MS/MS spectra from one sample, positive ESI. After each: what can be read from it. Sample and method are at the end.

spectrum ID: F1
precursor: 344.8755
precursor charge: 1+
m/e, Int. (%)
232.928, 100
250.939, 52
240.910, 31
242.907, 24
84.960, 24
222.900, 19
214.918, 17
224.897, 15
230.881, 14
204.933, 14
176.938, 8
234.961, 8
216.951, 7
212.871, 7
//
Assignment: Reads as inorganic or metal-containing ion. tR 14 s.

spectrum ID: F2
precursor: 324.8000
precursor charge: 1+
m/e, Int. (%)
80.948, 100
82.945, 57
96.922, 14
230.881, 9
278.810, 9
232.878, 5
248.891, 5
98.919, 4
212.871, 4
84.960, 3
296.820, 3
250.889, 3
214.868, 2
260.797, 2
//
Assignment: Reads as inorganic or metal-containing ion. tR 19 s.

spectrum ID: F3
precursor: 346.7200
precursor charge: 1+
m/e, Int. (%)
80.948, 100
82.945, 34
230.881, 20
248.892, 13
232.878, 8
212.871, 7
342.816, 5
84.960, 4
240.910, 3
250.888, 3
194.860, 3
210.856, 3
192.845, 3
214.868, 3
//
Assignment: Reads as inorganic or metal-containing ion. tR 22 s.

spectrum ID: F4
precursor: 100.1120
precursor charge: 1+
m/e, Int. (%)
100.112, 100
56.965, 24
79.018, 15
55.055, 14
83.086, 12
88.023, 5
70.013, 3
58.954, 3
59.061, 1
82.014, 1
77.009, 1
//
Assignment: Composition C6H14N+; not identified further. tR 23 s.

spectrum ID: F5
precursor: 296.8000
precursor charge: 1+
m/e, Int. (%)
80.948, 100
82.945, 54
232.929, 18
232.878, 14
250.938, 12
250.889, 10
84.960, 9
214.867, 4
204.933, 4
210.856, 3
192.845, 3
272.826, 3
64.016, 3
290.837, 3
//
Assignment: Reads as inorganic or metal-containing ion. tR 24 s.

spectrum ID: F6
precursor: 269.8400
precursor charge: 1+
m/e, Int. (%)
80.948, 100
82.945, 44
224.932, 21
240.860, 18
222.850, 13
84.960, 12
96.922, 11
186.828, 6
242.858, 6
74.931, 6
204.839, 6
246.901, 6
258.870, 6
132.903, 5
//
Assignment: Reads as inorganic or metal-containing ion. tR 26 s.

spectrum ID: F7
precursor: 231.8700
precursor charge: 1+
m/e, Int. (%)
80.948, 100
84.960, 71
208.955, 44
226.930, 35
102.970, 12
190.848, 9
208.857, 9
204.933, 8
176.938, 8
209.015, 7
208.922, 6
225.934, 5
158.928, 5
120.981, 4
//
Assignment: Reads as inorganic or metal-containing ion. tR 30 s.

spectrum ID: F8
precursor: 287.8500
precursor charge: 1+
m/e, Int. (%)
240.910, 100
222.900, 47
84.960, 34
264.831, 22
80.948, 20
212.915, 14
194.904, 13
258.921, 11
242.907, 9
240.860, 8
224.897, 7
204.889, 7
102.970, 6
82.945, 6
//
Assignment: Reads as inorganic or metal-containing ion. tR 32 s.

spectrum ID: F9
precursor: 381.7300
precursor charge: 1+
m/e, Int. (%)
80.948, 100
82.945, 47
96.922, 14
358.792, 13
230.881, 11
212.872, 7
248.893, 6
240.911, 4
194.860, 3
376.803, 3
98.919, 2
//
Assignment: Reads as inorganic or metal-containing ion. tR 38 s.

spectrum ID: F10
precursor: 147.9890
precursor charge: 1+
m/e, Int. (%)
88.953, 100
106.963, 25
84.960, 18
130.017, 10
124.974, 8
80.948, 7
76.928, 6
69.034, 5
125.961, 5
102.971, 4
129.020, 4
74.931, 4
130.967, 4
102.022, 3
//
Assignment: Reads as inorganic or metal-containing ion. tR 42 s.

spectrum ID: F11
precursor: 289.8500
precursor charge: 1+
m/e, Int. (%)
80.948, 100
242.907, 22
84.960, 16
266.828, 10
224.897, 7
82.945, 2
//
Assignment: Reads as inorganic or metal-containing ion. tR 45 s.

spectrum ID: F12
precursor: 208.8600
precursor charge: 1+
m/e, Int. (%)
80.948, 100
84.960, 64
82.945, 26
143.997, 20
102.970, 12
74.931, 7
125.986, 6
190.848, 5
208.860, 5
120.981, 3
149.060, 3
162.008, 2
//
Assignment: Reads as inorganic or metal-containing ion. tR 47 s.

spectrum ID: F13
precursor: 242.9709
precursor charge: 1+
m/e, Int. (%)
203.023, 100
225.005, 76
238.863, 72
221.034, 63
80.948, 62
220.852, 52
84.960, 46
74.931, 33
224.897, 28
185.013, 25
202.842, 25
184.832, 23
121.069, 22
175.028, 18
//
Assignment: Reads as inorganic or metal-containing ion. tR 50 s.

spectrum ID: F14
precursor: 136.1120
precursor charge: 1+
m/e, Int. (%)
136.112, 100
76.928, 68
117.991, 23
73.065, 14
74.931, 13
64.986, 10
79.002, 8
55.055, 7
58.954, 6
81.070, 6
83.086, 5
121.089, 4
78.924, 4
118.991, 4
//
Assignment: Composition C9H14N+; not identified further. tR 50 s.

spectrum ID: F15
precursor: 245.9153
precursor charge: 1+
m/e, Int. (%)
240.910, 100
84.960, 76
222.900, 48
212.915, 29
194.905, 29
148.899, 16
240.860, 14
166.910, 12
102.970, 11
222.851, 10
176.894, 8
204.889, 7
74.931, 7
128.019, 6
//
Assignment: Reads as inorganic or metal-containing ion. tR 50 s.

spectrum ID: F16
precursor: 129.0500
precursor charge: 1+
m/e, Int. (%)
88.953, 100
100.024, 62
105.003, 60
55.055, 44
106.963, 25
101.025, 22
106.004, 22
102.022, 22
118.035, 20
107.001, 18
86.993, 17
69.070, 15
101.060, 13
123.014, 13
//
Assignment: Small ions: 69.070 C5H9+, 55.055 C4H7+. tR 52 s.

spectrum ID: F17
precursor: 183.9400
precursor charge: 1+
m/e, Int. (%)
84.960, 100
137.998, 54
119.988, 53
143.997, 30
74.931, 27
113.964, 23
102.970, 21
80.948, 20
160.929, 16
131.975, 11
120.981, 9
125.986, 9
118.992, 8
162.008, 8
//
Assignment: Reads as inorganic or metal-containing ion. tR 58 s.

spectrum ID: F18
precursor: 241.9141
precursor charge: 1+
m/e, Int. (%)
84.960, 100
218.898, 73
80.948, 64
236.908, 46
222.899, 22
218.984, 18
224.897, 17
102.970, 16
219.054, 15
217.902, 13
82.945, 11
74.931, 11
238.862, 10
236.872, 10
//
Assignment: Reads as inorganic or metal-containing ion. tR 61 s.

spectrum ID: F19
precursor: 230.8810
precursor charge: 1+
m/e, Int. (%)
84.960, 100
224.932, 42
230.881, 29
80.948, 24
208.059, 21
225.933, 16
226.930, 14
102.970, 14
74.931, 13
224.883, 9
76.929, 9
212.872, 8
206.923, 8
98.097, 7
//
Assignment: Reads as inorganic or metal-containing ion. tR 62 s.

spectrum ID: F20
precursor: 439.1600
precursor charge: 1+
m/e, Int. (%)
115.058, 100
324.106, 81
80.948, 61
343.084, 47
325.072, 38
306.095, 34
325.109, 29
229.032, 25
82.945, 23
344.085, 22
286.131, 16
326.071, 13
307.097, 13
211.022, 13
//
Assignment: No annotation. tR 63 s.

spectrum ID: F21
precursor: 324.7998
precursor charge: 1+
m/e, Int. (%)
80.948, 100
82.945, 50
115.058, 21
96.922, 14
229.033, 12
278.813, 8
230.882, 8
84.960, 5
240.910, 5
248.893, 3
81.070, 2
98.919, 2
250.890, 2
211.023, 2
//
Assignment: Reads as inorganic or metal-containing ion. tR 65 s.

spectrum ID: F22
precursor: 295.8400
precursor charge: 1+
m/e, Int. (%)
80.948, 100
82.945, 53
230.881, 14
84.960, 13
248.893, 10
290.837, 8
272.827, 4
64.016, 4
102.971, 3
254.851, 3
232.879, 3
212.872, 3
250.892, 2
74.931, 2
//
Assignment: Reads as inorganic or metal-containing ion. tR 68 s.

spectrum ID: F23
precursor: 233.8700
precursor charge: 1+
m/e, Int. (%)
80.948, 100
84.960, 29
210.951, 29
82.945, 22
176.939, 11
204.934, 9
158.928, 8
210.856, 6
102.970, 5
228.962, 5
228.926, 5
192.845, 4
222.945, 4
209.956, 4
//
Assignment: Reads as inorganic or metal-containing ion. tR 69 s.

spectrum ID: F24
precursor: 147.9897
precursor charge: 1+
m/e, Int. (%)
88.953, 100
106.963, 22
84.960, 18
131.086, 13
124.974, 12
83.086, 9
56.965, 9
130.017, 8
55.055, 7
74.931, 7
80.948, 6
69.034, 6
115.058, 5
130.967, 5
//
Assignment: Reads as inorganic or metal-containing ion. tR 70 s.

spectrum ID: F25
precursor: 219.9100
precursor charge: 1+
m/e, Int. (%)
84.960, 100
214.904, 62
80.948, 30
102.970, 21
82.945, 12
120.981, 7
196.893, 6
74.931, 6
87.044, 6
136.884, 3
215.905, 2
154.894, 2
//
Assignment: Reads as inorganic or metal-containing ion. tR 71 s.

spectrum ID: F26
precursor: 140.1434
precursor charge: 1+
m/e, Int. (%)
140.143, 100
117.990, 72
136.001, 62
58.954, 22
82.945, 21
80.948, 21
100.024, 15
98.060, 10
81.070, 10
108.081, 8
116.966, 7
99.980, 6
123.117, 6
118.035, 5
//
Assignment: Ion formula probably C9H18N+. Much of the strong signal is not assigned to this ion. tR 74 s.

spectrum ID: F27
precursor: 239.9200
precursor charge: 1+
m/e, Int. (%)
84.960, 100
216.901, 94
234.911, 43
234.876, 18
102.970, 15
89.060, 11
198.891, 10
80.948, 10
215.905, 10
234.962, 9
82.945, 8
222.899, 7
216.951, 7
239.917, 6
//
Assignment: Reads as inorganic or metal-containing ion. tR 75 s.

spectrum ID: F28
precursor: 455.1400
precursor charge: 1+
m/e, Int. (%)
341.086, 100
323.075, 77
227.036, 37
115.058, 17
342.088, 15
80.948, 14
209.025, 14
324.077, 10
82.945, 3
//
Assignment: Ranked ion formulas (unconfirmed): C20H28N2O6PS+ 0.08. tR 76 s.

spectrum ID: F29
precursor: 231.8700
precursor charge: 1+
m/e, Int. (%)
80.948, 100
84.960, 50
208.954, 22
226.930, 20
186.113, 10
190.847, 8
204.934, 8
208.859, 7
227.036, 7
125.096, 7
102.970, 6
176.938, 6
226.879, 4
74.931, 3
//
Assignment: Reads as inorganic or metal-containing ion. tR 80 s.

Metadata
Source given for the study: environmental samples
MS platform: Q Exactive
Preparation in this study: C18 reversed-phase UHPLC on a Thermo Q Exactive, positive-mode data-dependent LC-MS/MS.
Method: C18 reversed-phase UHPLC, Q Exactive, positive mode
Data set: EMP 500 Metabolomics
Repository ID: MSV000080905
